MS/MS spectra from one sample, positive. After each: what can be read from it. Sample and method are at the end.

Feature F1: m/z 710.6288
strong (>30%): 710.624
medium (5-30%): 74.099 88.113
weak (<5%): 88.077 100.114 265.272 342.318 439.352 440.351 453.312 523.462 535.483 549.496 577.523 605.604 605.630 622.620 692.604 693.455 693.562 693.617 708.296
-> By mass alone: 88.113 C5H14N+, 88.077 C4H10NO+. Formula: undetermined. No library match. Retention time: 8.3 min.

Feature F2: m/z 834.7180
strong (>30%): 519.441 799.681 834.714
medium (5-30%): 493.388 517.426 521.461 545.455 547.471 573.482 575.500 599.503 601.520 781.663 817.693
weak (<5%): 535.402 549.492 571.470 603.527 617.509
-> Best ion formula, uncertain: C51H96NO7+. Retention time: 8.3 min.
Annotated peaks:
  834.714: C51H96NO7+ (precursor)
  817.693: C51H93O7+ loss of NH3
  799.681: C51H91O6+ loss of H2O + NH3
  601.520: C39H69O4+
  575.500: C37H67O4+
  547.471: C35H63O4+
  545.455: C35H61O4+
  535.402: C32H55O6+
  521.461: C33H61O4+
  519.441: C33H59O4+
  517.426: C33H57O4+
  493.388: C30H53O5+

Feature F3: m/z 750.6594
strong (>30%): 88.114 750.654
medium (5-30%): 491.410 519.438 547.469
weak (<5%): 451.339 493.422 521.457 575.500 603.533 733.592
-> Best ion formula, uncertain: C46H88NO6+. Retention time: 8.4 min.

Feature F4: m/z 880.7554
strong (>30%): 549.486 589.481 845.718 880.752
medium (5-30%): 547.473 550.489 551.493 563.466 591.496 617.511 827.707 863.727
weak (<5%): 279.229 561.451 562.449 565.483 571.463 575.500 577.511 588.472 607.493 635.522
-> Neutral losses: NH3 to 863.727, H2O + NH3 to 845.718. Formula: undetermined. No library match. Retention time: 8.4 min.

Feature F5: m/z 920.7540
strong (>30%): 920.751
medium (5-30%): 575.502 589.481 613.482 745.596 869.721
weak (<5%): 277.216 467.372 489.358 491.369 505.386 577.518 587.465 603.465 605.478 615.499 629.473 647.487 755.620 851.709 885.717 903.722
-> Best ion formula, uncertain: C55H102NO9+. Retention time: 8.4 min.
Annotated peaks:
  920.751: C55H102NO9+ (precursor)
  903.722: C55H99O9+ loss of NH3
  885.717: C55H97O8+ loss of H2O + NH3
  745.596: C46H81O7+ loss of C9H21NO2
  647.487: C39H67O7+
  615.499: C39H67O5+
  605.478: C37H65O6+
  603.465: C37H63O6+
  589.481: C37H65O5+
  587.465: C37H63O5+
  577.518: C37H69O4+
  575.502: C37H67O4+
  491.369: C37H47+
  489.358: C30H49O5+
  467.372: C28H51O5+
  277.216: C18H29O2+

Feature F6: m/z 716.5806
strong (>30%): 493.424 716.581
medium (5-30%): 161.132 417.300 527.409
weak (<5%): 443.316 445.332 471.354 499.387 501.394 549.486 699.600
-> Best ion formula, uncertain: C44H78NO6+. Retention time: 8.4 min.
Annotated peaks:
  716.581: C44H78NO6+ (precursor)
  527.409: C34H55O4+ loss of C10H23NO2
  493.424: C31H57O4+
  443.316: C28H43O4+
  417.300: C26H41O4+
  161.132: C12H17+

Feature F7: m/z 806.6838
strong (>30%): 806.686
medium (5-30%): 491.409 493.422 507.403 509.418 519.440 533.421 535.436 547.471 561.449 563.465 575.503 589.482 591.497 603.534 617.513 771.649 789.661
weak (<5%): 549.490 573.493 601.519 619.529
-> Best ion formula, uncertain: C49H92NO7+. Retention time: 8.4 min.
Annotated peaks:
  806.686: C49H92NO7+ (precursor)
  789.661: C49H89O7+ loss of NH3
  771.649: C49H87O6+ loss of H2O + NH3
  619.529: C39H71O5+ loss of C10H21NO2
  617.513: C39H69O5+ loss of C10H23NO2
  603.534: C39H71O4+
  601.519: C39H69O4+
  591.497: C37H67O5+
  589.482: C37H65O5+
  575.503: C37H67O4+
  563.465: C35H63O5+
  561.449: C35H61O5+
  549.490: C35H65O4+
  547.471: C35H63O4+
  535.436: C33H59O5+
  533.421: C33H57O5+
  519.440: C33H59O4+
  509.418: C31H57O5+
  507.403: C31H55O5+
  493.422: C31H57O4+
  491.409: C31H55O4+

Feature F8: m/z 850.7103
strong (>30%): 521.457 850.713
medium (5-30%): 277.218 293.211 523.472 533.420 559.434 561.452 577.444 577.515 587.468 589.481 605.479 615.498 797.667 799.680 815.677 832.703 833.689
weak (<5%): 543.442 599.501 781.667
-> Ion C51H96NO8+, likely [M+NH4]+ of C51H92O8; structure open. Retention time: 8.4 min.
Annotated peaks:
  850.713: C51H96NO8+ (precursor)
  833.689: C51H93O8+ loss of NH3
  832.703: C51H94NO7+ loss of H2O
  815.677: C51H91O7+ loss of H2O + NH3
  797.667: C51H89O6+ loss of 2 H2O + NH3
  605.479: C37H65O6+
  589.481: C37H65O5+
  577.515: C37H69O4+
  577.444: C35H61O6+
  561.452: C35H61O5+
  533.420: C33H57O5+
  523.472: C33H63O4+
  521.457: C33H61O4+
  293.211: C18H29O3+
  277.218: C18H29O2+

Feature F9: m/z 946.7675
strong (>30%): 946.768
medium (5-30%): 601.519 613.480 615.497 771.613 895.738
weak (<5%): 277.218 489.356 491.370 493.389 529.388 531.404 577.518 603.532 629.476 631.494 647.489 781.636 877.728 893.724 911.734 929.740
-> Best ion formula, uncertain: C57H104NO9+. Retention time: 8.4 min.
Annotated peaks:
  946.768: C57H104NO9+ (precursor)
  929.740: C57H101O9+ loss of NH3
  911.734: C57H99O8+ loss of H2O + NH3
  893.724: C57H97O7+ loss of 2 H2O + NH3
  771.613: C48H83O7+ loss of C9H21NO2
  647.489: C39H67O7+
  631.494: C39H67O6+
  629.476: C39H65O6+
  615.497: C39H67O5+
  613.480: C39H65O5+
  603.532: C39H71O4+
  601.519: C39H69O4+
  577.518: C37H69O4+
  531.404: C33H55O5+
  529.388: C33H53O5+
  493.389: C30H53O5+
  489.356: C30H49O5+
  277.218: C18H29O2+

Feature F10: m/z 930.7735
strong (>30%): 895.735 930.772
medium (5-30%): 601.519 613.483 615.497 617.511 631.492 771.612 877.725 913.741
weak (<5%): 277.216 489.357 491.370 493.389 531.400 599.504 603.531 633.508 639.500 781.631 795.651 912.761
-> Ion C57H104NO8+, likely [M+NH4]+ of C57H100O8; structure open. Retention time: 8.5 min.
Annotated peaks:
  930.772: C57H104NO8+ (precursor)
  895.735: C57H99O7+ loss of H2O + NH3
  877.725: C57H97O6+ loss of 2 H2O + NH3
  771.612: C48H83O7+ loss of C9H21NO
  633.508: C39H69O6+
  631.492: C39H67O6+
  617.511: C39H69O5+
  615.497: C39H67O5+
  613.483: C39H65O5+
  603.531: C39H71O4+
  601.519: C39H69O4+
  599.504: C39H67O4+
  489.357: C30H49O5+
  277.216: C18H29O2+

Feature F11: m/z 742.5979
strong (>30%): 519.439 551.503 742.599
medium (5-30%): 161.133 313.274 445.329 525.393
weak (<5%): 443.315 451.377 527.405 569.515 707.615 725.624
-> By mass alone: 161.133 C12H17+. Tentative formulas, best first: C46H80NO6+ (90% of fragment height). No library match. Retention time: 8.5 min.

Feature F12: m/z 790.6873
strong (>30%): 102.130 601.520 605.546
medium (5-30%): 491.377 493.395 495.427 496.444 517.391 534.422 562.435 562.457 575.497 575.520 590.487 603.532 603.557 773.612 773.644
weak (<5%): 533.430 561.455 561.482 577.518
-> Best ion formula, uncertain: C49H92NO6+. Retention time: 8.5 min.
Annotated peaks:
  605.546: C39H73O4+ loss of C10H19NO2
  603.557: C36H75O6+ loss of C13H17N
  603.532: C39H71O4+ loss of C10H21NO2
  601.520: C39H69O4+ loss of C10H23NO2
  590.487: C37H66O5+•
  577.518: C37H69O4+
  562.457: C35H62O5+•
  561.455: C35H61O5+

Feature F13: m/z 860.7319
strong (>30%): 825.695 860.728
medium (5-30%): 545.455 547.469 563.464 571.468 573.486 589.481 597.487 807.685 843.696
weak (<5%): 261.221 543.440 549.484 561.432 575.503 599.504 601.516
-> Ion C53H98NO7+, likely [M+NH4]+ of C53H94O7; structure open. Retention time: 8.5 min.
Annotated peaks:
  860.728: C53H98NO7+ (precursor)
  825.695: C53H93O6+ loss of H2O + NH3
  807.685: C53H91O5+ loss of 2 H2O + NH3
  589.481: C37H65O5+
  573.486: C37H65O4+
  571.468: C37H63O4+
  563.464: C35H63O5+
  547.469: C35H63O4+
  545.455: C35H61O4+

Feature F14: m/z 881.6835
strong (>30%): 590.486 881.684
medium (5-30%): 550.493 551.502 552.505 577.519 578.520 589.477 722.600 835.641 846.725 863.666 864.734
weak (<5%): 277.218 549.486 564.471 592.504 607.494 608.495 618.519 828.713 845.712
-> Best ion formula, uncertain: C53H94NaO8+. Retention time: 8.5 min.
Annotated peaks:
  881.684: C53H94NaO8+ (precursor)
  835.641: C51H88NaO7+ loss of C2H6O
  589.477: C35H66NaO5+
  277.218: C18H29O2+

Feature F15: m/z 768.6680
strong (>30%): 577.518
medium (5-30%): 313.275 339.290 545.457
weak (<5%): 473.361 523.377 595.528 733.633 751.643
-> Best ion formula, uncertain: C46H90NO7+. Retention time: 8.6 min.
Annotated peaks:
  595.528: C37H71O5+ loss of C9H19NO2
  577.518: C37H69O4+ loss of C9H21NO3
  339.290: C21H39O3+
  313.275: C19H37O3+

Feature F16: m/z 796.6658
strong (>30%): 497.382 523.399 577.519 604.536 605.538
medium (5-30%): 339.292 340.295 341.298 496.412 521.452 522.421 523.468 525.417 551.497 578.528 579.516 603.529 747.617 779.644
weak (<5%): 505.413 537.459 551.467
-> Composition C47H90NO8+; not identified further. This scan alone may not settle the call. Retention time: 8.6 min.
Annotated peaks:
  779.644: C47H87O8+ loss of NH3
  747.617: C46H83O7+ loss of CH7NO
  577.519: C37H69O4+
  551.467: C34H63O5+
  525.417: C31H57O6+
  523.399: C31H55O6+
  497.382: C29H53O6+

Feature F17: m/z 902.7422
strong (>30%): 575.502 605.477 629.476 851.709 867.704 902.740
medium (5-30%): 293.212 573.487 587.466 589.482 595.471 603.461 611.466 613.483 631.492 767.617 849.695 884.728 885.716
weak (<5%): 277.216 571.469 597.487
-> Best ion formula, uncertain: C55H100NO8+. Retention time: 8.6 min.
Annotated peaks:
  902.740: C55H100NO8+ (precursor)
  885.716: C55H97O8+ loss of NH3
  884.728: C55H98NO7+ loss of H2O
  867.704: C55H95O7+ loss of H2O + NH3
  849.695: C55H93O6+ loss of 2 H2O + NH3
  631.492: C39H67O6+
  629.476: C39H65O6+
  613.483: C39H65O5+
  605.477: C37H65O6+
  603.461: C37H63O6+
  597.487: C39H65O4+
  589.482: C37H65O5+
  587.466: C37H63O5+
  575.502: C37H67O4+
  573.487: C37H65O4+
  571.469: C37H63O4+
  293.212: C18H29O3+
  277.216: C18H29O2+

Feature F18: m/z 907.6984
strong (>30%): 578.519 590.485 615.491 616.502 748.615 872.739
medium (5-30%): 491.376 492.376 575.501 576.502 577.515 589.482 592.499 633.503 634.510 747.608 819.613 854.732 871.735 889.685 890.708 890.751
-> Composition C55H96NaO8+; not identified further. Class: Glycerolipids. Another ion of the same compound would help confirm this. Retention time: 8.6 min.
Annotated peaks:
  889.685: C55H94NaO7+ loss of H2O
  819.613: C50H84NaO7+ loss of C5H12O
  633.503: C37H70NaO6+
  491.376: C30H51O5+

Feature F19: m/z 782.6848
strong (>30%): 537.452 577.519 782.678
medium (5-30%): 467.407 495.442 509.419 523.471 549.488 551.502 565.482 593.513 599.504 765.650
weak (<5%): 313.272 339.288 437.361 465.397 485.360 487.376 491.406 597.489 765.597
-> Formula: undetermined. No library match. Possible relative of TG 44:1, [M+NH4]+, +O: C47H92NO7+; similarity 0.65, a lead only. Retention time: 8.6 min.

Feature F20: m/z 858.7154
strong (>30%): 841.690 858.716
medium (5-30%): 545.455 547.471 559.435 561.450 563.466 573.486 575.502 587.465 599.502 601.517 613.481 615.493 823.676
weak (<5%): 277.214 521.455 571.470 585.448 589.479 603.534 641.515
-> Best ion formula, uncertain: C53H96NO7+. Retention time: 8.6 min.
Annotated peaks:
  858.716: C53H96NO7+ (precursor)
  841.690: C53H93O7+ loss of NH3
  823.676: C53H91O6+ loss of H2O + NH3
  641.515: C41H69O5+
  613.481: C39H65O5+
  603.534: C39H71O4+
  601.517: C39H69O4+
  599.502: C39H67O4+
  589.479: C37H65O5+
  587.465: C37H63O5+
  585.448: C37H61O5+
  575.502: C37H67O4+
  573.486: C37H65O4+
  571.470: C37H63O4+
  563.466: C35H63O5+
  561.450: C35H61O5+
  559.435: C35H59O5+
  547.471: C35H63O4+
  545.455: C35H61O4+
  521.455: C33H61O4+
  277.214: C18H29O2+

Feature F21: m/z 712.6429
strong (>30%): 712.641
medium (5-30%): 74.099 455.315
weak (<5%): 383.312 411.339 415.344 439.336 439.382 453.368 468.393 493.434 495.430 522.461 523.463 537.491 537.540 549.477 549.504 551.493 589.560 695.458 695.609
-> Best ion formula, uncertain: C43H86NO6+. Retention time: 8.6 min.

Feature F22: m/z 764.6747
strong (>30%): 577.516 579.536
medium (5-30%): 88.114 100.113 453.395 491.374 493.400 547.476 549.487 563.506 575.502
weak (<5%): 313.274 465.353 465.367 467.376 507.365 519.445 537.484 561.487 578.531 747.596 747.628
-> Ion C47H90NO6+, likely [M+NH4]+ of C47H86O6; structure open. Retention time: 8.6 min.
Annotated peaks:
  579.536: C37H71O4+ loss of C10H19NO2
  577.516: C37H69O4+ loss of C10H21NO2
  575.502: C37H67O4+ loss of C10H23NO2
  563.506: C36H67O4+
  561.487: C36H65O4+
  549.487: C35H65O4+
  547.476: C35H63O4+
  467.376: C28H51O5+
  453.395: C28H53O4+

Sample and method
Species: Homo sapiens
Sample: method: positive ion mode; treatment: vehicle control (untreated); material: white adipose tissue
Study: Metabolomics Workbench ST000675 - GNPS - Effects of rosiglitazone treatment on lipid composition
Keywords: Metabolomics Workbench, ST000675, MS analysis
